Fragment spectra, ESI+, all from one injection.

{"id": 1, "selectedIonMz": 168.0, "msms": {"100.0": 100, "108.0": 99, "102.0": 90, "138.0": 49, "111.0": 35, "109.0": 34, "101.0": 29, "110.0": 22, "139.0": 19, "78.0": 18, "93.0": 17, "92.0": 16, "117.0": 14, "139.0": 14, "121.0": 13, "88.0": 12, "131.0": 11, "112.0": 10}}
Probably not a sample metabolite as such: magnesium adduct ion, MgC5H8N2OS+. tR 40 s.

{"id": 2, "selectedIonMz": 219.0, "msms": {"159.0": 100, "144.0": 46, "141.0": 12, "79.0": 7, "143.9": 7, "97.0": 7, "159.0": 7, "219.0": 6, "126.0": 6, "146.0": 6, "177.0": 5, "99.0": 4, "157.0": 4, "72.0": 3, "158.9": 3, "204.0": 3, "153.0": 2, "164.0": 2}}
Likely inorganic or metal-containing ion. A better scan would help confirm this. tR 41 s.

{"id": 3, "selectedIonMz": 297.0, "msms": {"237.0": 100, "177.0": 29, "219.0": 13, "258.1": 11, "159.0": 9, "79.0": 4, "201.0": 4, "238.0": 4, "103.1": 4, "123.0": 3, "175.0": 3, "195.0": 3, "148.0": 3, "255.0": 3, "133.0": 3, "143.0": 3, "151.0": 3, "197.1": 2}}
Likely inorganic or metal-containing ion. tR 42 s.

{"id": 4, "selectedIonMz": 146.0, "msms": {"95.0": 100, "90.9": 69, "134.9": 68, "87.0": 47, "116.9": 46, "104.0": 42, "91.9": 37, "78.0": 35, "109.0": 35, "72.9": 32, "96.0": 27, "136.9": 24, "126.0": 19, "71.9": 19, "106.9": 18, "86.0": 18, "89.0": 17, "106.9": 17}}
Likely inorganic or metal-containing ion. A better scan would help confirm this. tR 42 s.

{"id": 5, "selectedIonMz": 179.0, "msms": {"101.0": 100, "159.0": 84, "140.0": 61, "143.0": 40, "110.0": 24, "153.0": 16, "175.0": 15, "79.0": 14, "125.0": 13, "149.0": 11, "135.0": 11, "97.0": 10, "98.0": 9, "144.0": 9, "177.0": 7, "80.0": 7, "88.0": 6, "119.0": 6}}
Likely inorganic or metal-containing ion. A better scan would help confirm this. tR 50 s.

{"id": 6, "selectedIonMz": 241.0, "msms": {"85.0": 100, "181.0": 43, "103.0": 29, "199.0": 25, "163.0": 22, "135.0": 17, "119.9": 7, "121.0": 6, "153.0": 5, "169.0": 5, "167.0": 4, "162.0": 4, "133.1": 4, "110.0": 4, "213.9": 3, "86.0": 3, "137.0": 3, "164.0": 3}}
Likely inorganic or metal-containing ion. tR 67 s.

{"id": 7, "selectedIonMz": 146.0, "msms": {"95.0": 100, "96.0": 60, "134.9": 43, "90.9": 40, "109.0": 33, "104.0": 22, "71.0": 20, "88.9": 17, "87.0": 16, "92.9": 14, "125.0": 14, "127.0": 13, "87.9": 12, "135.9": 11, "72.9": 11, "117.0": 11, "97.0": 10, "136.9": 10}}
Likely inorganic or metal-containing ion. A better scan would help confirm this. tR 73 s.

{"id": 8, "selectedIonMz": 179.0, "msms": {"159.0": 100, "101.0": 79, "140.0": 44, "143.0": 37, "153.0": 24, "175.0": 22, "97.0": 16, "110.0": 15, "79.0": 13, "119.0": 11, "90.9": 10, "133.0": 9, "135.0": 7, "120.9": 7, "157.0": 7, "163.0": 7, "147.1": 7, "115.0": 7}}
Tentative composition C4H12NaO2S2+. A better scan would help confirm this. tR 82 s.

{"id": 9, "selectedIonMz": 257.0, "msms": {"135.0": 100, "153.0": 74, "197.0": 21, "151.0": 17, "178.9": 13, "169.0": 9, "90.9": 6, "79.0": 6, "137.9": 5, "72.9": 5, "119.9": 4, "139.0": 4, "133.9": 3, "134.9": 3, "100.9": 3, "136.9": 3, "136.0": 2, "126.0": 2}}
Likely inorganic or metal-containing ion. tR 83 s.

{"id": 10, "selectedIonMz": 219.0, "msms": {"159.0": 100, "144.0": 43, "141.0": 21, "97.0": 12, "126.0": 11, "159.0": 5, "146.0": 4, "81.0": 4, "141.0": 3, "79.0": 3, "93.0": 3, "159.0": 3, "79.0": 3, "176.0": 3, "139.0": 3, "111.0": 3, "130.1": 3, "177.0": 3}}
Likely inorganic or metal-containing ion. A better scan would help confirm this. tR 85 s.

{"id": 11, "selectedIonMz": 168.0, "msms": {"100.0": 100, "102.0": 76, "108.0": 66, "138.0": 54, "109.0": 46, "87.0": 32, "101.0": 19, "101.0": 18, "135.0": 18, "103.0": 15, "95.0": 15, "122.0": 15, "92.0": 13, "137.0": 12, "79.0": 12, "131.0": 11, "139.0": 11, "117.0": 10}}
Probably not a sample metabolite as such: magnesium adduct ion, MgC5H8N2OS+. tR 94 s.

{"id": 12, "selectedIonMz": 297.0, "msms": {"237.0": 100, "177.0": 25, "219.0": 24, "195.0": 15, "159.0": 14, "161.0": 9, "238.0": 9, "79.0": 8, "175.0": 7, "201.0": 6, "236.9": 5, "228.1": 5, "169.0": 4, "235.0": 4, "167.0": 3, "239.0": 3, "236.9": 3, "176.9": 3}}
Likely inorganic or metal-containing ion. tR 101 s.

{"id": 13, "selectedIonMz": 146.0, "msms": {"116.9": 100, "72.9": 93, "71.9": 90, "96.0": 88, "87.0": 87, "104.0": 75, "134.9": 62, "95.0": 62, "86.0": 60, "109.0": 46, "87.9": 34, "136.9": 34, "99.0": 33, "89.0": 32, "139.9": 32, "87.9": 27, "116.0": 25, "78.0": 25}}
Likely inorganic or metal-containing ion. A better scan would help confirm this. tR 105 s.

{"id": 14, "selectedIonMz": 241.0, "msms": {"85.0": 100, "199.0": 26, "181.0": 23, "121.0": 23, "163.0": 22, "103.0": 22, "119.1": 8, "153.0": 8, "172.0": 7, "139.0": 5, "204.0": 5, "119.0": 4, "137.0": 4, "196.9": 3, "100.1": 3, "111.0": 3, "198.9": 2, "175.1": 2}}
Likely inorganic or metal-containing ion. tR 114 s.

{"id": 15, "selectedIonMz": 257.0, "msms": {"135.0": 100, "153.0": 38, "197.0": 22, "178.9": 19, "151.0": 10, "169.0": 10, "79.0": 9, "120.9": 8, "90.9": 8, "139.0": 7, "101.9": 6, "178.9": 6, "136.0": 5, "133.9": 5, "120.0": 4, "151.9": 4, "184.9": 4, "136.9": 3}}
Likely inorganic or metal-containing ion. tR 131 s.

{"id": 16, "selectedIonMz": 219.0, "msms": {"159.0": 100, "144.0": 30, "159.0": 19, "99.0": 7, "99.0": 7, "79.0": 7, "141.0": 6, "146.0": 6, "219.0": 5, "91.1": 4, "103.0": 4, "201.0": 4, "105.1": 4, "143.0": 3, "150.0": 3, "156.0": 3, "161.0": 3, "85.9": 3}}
Likely inorganic or metal-containing ion. A better scan would help confirm this. tR 135 s.

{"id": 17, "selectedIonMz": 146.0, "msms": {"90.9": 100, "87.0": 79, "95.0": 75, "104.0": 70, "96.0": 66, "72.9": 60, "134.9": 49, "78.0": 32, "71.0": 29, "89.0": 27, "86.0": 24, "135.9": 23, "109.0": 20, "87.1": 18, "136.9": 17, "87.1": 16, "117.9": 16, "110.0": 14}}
Likely inorganic or metal-containing ion. A better scan would help confirm this. tR 138 s.

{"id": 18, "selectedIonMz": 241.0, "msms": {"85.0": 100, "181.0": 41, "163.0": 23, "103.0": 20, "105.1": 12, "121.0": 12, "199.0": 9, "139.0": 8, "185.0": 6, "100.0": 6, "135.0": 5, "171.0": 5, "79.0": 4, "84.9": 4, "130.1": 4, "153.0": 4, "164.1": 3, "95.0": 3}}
Likely inorganic or metal-containing ion. tR 145 s.

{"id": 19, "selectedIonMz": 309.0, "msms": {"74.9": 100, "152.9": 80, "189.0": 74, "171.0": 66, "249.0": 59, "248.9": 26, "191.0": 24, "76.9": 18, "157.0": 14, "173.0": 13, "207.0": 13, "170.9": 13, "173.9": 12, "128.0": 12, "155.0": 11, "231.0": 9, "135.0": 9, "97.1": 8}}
Likely inorganic or metal-containing ion. tR 147 s.

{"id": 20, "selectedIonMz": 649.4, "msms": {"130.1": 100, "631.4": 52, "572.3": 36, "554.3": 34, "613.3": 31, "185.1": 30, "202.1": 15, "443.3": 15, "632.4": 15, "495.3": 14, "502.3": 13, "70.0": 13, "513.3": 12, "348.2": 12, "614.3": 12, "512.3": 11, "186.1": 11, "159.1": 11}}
Tentative composition C36H49N4O7+. tR 157 s.

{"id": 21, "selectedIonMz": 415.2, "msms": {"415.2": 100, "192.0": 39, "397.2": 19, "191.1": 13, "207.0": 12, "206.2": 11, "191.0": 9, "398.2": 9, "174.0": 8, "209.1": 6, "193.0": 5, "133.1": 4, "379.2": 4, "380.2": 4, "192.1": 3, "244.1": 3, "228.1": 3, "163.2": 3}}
[M+H]+ of C23H30N2O5; best candidate, uncertain: CCC1CN2CCC3(C(=O)Nc4cccc(OC)c43)C2CC1C(=COC)C(=O)OC. A better scan would help confirm this. tR 160 s.
Candidates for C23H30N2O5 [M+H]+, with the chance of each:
- CCC1CN2CCC3(C(=O)Nc4cccc(OC)c43)C2CC1C(=COC)C(=O)OC (0.51)
- CCC1CN2CCC3(Nc4cccc(OC)c4C3=O)C2CC1C(=COC)C(=O)OC (0.05)
- 7-Hydroxymitragynine, CCC1CN2CCC3(O)C(=Nc4cccc(OC)c43)C2CC1C(=COC)C(=O)OC (0.03)
- something else (0.41)

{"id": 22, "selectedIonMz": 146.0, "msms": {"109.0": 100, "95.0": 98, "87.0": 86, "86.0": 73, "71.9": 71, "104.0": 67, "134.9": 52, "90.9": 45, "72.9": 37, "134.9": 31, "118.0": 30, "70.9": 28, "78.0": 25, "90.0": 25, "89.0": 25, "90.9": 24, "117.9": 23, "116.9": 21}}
Likely inorganic or metal-containing ion. A better scan would help confirm this. tR 171 s.

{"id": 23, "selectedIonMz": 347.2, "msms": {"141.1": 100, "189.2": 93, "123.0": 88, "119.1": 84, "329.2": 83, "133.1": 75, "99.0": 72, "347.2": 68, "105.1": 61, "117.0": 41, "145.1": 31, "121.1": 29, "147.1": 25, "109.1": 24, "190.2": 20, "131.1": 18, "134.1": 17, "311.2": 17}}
Tentative composition C21H31O4+. tR 186 s.
Candidates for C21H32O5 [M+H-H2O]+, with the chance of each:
- Talarolutin B, CC1CC(=O)C2=C(O1)OC1(C)CCC3C(C)(C)C(O)CC(O)C3(C)C1C2 (0.23)
- something else (0.77)

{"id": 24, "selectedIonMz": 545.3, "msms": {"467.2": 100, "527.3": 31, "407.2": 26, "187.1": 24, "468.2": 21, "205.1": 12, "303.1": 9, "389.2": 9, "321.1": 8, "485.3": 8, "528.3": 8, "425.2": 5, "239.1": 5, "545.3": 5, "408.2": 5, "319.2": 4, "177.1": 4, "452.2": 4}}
Tentative composition C30H41O9+. tR 189 s.

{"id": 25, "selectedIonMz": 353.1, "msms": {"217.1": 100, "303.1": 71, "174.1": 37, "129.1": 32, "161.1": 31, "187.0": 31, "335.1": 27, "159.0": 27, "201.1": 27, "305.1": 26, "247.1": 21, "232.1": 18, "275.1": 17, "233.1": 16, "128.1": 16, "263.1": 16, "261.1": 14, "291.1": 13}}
Tentatively 1',2'-dehydropenicillide, COc1c(C=CC(C)(C)O)ccc2c1C(=O)OCc1cc(C)cc(O)c1O2 or a related isomer (C21H22O6, [M+H-H2O]+). tR 216 s.
Candidates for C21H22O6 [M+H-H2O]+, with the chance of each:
- 1',2'-dehydropenicillide, COc1c(C=CC(C)(C)O)ccc2c1C(=O)OCc1cc(C)cc(O)c1O2 (0.17)
- something else (0.83)

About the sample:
Instrument: Maxis II HD Bruker q-TOF
Sample metadata: run type: standard
Title: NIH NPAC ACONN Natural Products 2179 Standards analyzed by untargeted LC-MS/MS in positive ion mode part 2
